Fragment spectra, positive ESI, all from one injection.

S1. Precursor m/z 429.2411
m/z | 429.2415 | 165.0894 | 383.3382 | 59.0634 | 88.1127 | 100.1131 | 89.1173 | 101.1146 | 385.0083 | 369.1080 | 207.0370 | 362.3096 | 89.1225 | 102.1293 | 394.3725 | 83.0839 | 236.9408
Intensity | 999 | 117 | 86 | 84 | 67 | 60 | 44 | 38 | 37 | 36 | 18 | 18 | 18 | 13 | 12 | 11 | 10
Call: Reads as siloxane background ion. A better scan would help confirm this. Observed at 3.5 min.

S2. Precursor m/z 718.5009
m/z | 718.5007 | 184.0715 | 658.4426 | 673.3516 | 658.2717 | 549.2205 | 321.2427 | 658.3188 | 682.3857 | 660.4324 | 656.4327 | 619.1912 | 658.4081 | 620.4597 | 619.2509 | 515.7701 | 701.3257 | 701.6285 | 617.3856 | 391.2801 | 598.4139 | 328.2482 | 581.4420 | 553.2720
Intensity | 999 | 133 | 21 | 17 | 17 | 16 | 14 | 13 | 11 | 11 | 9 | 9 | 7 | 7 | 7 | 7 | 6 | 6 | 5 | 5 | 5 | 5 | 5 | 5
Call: Best ion formula, uncertain: C38H73NO9P+. Observed at 3.6 min.

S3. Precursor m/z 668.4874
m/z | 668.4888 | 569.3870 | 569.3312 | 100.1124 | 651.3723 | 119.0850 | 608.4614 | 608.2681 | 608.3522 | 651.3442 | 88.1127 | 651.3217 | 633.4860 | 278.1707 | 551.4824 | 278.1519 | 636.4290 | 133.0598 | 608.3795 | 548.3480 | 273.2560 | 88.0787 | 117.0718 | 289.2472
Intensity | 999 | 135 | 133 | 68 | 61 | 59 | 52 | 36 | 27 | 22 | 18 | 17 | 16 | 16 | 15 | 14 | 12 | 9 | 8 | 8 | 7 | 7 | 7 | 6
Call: Low-mass fragments fit 119.0850 C9H11+, 100.1124 C6H14N+, 88.1127 C5H14N+. Observed at 3.5 min.

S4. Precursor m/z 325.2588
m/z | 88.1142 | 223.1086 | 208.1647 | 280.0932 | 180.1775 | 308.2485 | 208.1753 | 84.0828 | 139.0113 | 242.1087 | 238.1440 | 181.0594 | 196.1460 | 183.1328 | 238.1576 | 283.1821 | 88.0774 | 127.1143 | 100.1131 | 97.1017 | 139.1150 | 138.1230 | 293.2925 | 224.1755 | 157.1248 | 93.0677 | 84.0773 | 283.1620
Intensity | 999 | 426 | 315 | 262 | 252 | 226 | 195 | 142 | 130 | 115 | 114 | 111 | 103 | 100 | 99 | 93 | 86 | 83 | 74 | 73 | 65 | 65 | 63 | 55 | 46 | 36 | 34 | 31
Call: Low-mass fragments fit 100.1131 C6H14N+, 97.1017 C7H13+. Observed at 3.6 min.

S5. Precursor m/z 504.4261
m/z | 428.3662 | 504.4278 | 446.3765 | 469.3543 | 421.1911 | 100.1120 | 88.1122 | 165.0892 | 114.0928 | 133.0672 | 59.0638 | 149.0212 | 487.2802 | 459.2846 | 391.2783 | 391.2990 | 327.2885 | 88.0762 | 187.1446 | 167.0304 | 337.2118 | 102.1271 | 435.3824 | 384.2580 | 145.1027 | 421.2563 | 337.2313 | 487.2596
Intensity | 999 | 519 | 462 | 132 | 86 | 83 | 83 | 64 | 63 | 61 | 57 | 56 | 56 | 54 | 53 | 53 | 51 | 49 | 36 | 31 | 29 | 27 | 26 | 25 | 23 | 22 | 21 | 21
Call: Low-mass fragments fit 100.1120 C6H14N+, 88.1122 C5H14N+. Observed at 3.6 min.

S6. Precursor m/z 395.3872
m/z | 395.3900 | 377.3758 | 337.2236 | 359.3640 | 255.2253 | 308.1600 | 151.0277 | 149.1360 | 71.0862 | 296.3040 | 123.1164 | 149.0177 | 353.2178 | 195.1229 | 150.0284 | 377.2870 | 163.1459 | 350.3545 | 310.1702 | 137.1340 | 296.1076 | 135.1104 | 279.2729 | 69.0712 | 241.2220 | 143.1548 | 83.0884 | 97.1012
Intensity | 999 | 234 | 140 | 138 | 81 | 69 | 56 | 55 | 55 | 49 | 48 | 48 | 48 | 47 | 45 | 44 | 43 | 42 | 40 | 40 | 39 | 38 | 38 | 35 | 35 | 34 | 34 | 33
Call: The ion is C26H51O2+. A better scan would help confirm this. Observed at 3.7 min.

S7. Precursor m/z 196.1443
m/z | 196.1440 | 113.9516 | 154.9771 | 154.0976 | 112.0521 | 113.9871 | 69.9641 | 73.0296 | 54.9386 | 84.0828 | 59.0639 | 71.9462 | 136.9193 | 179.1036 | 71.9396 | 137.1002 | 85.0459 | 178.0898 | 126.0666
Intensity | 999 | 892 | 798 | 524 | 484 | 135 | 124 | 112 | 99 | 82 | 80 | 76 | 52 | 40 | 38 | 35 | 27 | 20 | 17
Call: Best ion formula, uncertain: C10H18N3O+. May be an in-source fragment. Much of the strong signal is not assigned to this ion. Observed at 3.5 min.

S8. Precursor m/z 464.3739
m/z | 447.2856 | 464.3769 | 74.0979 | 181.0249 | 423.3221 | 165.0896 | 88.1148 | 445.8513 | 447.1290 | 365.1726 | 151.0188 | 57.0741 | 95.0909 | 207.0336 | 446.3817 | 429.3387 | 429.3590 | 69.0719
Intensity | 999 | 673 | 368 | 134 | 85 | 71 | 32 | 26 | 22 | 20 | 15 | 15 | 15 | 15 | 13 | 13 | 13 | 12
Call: Best ion formula, uncertain: C28H50NO4+. A better scan would help confirm this. Observed at 3.7 min.

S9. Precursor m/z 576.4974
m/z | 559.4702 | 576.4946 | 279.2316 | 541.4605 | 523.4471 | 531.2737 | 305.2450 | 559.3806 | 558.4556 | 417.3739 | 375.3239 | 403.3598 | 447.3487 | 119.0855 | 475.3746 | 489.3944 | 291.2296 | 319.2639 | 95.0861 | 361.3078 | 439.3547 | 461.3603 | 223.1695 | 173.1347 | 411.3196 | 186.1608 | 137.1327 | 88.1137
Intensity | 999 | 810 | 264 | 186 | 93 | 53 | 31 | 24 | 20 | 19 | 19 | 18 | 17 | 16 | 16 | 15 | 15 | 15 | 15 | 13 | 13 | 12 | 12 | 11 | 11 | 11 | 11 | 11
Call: Neutral losses: NH3 to 559.4702, H2O + NH3 to 541.4605. Observed at 3.7 min.

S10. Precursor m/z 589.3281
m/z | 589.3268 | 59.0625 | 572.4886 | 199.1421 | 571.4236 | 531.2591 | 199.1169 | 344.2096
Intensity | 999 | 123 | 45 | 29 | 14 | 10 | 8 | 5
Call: Best ion formula, uncertain: C35H45N2O6+. This ion alone may not settle the call. Observed at 3.5 min.

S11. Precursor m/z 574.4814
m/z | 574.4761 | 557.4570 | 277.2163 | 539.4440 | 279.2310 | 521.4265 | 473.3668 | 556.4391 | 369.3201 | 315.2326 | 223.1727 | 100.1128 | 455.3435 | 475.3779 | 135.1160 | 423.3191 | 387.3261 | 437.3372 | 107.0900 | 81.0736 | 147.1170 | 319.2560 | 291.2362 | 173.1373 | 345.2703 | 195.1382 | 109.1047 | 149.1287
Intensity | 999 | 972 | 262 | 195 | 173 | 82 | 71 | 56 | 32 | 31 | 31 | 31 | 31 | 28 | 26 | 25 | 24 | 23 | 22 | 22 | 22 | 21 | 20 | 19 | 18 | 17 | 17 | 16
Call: Neutral losses: NH3 to 557.4570, H2O + NH3 to 539.4440. Tentative formulas, best first: C36H64NO4+, score 0.89; C34H65NNaO4+, score 0.11. Top candidate: [M+NH4]+ of C36H60O4. Assuming C36H64NO4+: peaks explained: 557.4570 C36H61O4+, 539.4440 C36H59O3+, 279.2310 C18H31O2+, 277.2163 C18H29O2+. Observed at 3.4 min.

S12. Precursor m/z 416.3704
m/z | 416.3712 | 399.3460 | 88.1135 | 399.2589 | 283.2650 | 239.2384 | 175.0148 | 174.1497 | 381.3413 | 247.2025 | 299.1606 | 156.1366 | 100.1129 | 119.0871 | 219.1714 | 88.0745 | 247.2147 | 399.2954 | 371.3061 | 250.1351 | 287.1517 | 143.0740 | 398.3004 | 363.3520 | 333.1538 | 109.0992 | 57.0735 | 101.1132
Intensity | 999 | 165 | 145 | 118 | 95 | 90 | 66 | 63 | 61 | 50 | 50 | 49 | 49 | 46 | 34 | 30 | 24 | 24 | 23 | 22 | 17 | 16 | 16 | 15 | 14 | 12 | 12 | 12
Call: Neutral losses: NH3 to 399.3460. Low-mass fragments fit 174.1497 C9H20NO2+, 100.1129 C6H14N+. Observed at 3.6 min.

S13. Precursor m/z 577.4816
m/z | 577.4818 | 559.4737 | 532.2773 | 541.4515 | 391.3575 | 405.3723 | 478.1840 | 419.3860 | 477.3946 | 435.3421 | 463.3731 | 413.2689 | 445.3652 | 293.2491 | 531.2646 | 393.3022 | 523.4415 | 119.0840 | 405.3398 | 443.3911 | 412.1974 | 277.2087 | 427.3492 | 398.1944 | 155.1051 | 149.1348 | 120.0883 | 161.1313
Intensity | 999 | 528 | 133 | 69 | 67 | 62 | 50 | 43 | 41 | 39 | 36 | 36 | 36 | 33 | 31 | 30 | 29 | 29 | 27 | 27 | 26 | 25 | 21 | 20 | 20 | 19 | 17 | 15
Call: Best ion formula, uncertain: C36H65O5+. Observed at 3.4 min.
Annotated peaks: 293.2491 = C19H33O2+ | 391.3575 = C26H47O2+ (loss of C10H18O3) | 393.3022 = C24H41O4+ (loss of C12H24O) | 405.3398 = C26H45O3+ (loss of C10H20O2) | 405.3723 = C27H49O2+ (loss of C9H16O3) | 443.3911 = C30H51O2+ (loss of C6H14O3) | 477.3946 = C30H53O4+ (loss of C6H12O) | 559.4737 = C36H63O4+ (loss of H2O) | 577.4818 = C36H65O5+ (precursor)

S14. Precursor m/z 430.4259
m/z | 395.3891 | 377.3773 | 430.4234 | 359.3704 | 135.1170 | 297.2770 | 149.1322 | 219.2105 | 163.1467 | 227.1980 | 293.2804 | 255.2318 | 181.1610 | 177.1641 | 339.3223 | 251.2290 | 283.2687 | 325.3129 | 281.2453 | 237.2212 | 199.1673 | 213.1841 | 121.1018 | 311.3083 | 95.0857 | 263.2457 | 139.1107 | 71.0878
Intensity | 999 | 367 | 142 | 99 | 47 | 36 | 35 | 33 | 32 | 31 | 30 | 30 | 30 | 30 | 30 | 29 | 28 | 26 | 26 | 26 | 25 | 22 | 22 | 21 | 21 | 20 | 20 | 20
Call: C26H56NO3+; most likely C26H52O3 as [M+NH4]+. No structure assigned. Class: Fatty Acyls. Observed at 3.7 min.
Annotated peaks: 135.1170 = C10H15+ | 359.3704 = C26H47+ (loss of H9NO3) | 377.3773 = C26H49O+ (loss of 2 H2O + NH3) | 395.3891 = C26H51O2+ (loss of H2O + NH3) | 430.4234 = C26H56NO3+ (precursor)
Structure candidates for C26H52O3 [M+NH4]+, most likely first: 16-hydroxyhexacosanoic acid, CCCCCCCCCCC(O)CCCCCCCCCCCCCCC(=O)O, p=5% | 17-hydroxyhexacosanoic acid, CCCCCCCCCC(O)CCCCCCCCCCCCCCCC(=O)O, p=4% | 15-hydroxyhexacosanoic acid, CCCCCCCCCCCC(O)CCCCCCCCCCCCCC(=O)O, p=4% | 14-hydroxyhexacosanoic acid, CCCCCCCCCCCCC(O)CCCCCCCCCCCCC(=O)O, p=4% | 20-hydroxyhexacosanoic acid, CCCCCCC(O)CCCCCCCCCCCCCCCCCCC(=O)O, p=4% | something else, p=79%

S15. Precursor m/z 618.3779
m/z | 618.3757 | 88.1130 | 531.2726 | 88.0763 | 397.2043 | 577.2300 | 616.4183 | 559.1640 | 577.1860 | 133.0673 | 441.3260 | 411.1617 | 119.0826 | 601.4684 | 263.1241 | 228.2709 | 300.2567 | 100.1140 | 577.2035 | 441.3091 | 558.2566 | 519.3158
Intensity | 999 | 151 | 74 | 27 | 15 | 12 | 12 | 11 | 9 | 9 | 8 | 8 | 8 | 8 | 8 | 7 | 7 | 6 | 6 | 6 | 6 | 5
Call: Low-mass fragments fit 88.1130 C5H14N+, 88.0763 C4H10NO+. Observed at 3.5 min.

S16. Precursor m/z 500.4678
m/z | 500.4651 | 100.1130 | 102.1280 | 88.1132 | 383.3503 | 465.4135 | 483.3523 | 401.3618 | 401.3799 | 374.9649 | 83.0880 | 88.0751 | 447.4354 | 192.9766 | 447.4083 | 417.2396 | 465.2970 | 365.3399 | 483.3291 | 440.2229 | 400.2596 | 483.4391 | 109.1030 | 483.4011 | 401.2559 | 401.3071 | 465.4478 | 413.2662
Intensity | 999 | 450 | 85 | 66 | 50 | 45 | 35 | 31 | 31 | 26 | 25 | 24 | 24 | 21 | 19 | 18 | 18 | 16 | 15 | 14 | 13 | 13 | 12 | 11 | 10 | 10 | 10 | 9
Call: Tentative formulas, best first: C30H62NO4+, score 0.88. Assuming C30H62NO4+: assigned ions: 401.3799 C28H49O+, 401.3618 C24H49O4+. Observed at 3.7 min.

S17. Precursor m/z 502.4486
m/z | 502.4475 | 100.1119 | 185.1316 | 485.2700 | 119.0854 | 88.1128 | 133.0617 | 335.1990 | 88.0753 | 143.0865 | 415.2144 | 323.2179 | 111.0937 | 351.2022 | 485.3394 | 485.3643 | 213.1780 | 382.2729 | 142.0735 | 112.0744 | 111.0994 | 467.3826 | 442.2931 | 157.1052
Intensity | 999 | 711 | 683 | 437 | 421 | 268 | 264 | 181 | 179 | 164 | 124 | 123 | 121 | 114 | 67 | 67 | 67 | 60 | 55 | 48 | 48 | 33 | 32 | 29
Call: Low-mass fragments fit 143.0865 C11H11+, 119.0854 C9H11+, 100.1119 C6H14N+, 88.1128 C5H14N+, 88.0753 C4H10NO+. Observed at 3.5 min.

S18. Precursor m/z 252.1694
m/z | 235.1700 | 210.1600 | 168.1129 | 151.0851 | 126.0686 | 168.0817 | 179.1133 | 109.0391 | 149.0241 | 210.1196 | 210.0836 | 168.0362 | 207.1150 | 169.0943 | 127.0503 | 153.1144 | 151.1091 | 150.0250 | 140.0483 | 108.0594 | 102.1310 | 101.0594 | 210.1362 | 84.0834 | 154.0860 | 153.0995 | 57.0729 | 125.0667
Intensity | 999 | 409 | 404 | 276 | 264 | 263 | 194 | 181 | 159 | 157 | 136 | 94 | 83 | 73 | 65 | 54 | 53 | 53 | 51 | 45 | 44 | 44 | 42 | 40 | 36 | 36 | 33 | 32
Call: Neutral losses: C2H2O to 210.1600. Low-mass fragments fit 168.1129 C8H14N3O+, 127.0503 C5H7N2O2+, 109.0391 C5H5N2O+. Observed at 3.6 min.

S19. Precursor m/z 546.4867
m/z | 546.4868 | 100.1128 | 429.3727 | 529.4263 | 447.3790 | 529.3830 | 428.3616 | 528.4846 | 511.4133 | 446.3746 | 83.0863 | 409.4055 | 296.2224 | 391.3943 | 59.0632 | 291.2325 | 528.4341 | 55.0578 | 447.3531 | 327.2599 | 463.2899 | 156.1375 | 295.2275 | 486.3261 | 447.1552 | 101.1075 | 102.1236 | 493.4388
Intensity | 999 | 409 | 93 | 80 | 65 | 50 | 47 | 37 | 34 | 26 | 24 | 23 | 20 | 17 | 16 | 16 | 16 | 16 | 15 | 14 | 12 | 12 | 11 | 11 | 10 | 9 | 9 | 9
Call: Tentative formulas, best first: C35H64NO3+, score 0.51. Top candidate: [M+H]+ of C35H63NO3. Assuming C35H64NO3+: assigned ions: 429.3727 C29H49O2+, 409.4055 C27H53O2+, 391.3943 C27H51O+, 296.2224 C17H30NO3+, 100.1128 C6H14N+, 83.0863 C6H11+. Observed at 3.6 min.

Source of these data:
Species: Homo sapiens
Sample metadata: material: plasma; clinical group: healthy control; treatment: peak exercise; method: reversed-phase LC-MS, positive mode, QTOF
Study: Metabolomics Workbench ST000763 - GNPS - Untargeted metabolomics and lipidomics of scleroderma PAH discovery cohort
